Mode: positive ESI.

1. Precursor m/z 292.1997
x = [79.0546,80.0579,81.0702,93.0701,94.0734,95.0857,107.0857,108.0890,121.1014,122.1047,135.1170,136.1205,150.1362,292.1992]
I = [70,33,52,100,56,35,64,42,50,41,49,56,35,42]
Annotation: The ion is C18H27O3+. What was isolated is the M+1 isotope of that ion. Confidence 0.97. RT = 772 s

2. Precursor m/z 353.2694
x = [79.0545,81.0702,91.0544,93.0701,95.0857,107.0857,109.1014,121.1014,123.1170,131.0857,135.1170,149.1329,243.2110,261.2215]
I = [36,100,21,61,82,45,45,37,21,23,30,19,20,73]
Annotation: Tentatively the lipid MG 18:3 (C21H36O4, [M+H]+). Confidence 0.57. RT = 773 s.
Fragment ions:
  79.0545: C6H7+
  81.0702: C6H9+
  91.0544: C7H7+
  93.0701: C7H9+
  95.0857: C7H11+
  107.0857: C8H11+
  109.1014: C8H13+
  121.1014: C9H13+
  123.1170: C9H15+
  131.0857: C10H11+
  135.1170: C10H15+
  149.1329: C11H17+
  243.2110: C18H27+
  261.2215: C18H29O+ (loss of C3H8O3)

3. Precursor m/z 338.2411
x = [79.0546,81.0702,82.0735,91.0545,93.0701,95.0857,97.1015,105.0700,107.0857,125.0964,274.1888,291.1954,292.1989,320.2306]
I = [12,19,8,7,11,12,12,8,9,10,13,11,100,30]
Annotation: The ion is C20H33O4+. What was isolated is the M+1 isotope of that ion. RT = 774 s

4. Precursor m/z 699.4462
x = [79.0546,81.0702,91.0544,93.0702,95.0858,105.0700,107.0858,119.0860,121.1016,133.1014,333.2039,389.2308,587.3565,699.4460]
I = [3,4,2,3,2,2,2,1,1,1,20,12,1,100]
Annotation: Best ion formula, uncertain: C39H64NaO9+. Confidence 0.51. RT = 777 s.
Fragment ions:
  79.0546: C6H7+
  81.0702: C6H9+
  91.0544: C7H7+
  93.0702: C7H9+
  95.0858: C7H11+
  105.0700: C8H9+
  107.0858: C8H11+
  119.0860: C9H11+
  121.1016: C9H13+
  133.1014: C10H13+
  333.2039: C18H30NaO4+
  389.2308: C21H34NaO5+
  699.4460: precursor

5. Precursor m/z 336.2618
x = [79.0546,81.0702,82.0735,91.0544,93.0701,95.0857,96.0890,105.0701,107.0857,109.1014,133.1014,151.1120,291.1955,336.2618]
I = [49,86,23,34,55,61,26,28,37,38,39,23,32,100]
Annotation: Tentatively the lipid MG 18:3 (C21H36O4, [M+H-H2O]+). What was isolated is the M+1 isotope of that ion. Confidence 0.55. RT = 779 s

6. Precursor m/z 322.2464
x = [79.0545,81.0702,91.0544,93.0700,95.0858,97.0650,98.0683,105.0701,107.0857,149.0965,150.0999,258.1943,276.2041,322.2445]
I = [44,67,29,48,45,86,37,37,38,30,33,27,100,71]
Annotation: Likely formula C20H32O3 ([M+H]+, ion C20H33O3+). What was isolated is the M+1 isotope of that ion. Confidence 0.71. RT = 779 s

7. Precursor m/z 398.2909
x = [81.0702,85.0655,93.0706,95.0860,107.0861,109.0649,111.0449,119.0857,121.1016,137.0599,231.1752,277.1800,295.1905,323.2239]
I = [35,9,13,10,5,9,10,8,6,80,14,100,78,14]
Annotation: Best ion formula, uncertain: C22H40NO5+. Confidence 0.70. RT = 782 s.
Fragment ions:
  81.0702: C6H9+
  85.0655: C5H9O+
  93.0706: C7H9+
  95.0860: C7H11+
  107.0861: C8H11+
  109.0649: C7H9O+
  111.0449: C6H7O2+
  119.0857: C9H11+
  121.1016: C9H13+
  137.0599: C8H9O2+
  295.1905: C17H27O4+

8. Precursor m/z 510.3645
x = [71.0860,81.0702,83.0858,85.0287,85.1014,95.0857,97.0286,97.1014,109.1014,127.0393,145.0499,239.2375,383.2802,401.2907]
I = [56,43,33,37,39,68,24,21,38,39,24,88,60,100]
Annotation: [M+NH4]+ of C25H48O9; a weak lead is CCCCCCCCCCCCCCCC(=O)OCC1OC(OCC(O)CO)C(O)C(O)C1O or something close to it. Confidence 0.51. RT = 783 s.
Possible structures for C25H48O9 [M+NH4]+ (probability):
  CCCCCCCCCCCCCCCC(=O)OCC1OC(OCC(O)CO)C(O)C(O)C1O (0.23)
  not listed (0.77)
Fragment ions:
  71.0860: C5H11+
  81.0702: C6H9+
  83.0858: C6H11+
  85.0287: C4H5O2+
  85.1014: C6H13+
  95.0857: C7H11+
  97.0286: C5H5O2+
  97.1014: C7H13+
  109.1014: C8H13+
  127.0393: C6H7O3+
  145.0499: C6H9O4+
  239.2375: C16H31O+
  383.2802: C22H39O5+
  401.2907: C22H41O6+

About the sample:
Study organism: Solanum lycopersicum
MS platform: Q Exactive
Study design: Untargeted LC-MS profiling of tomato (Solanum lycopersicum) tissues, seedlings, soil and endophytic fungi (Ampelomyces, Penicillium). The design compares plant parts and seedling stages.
Material: soil
Extract: methanol-water (1:1)
Method: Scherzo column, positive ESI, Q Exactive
Study: Tomato Endophyte Positive Mode
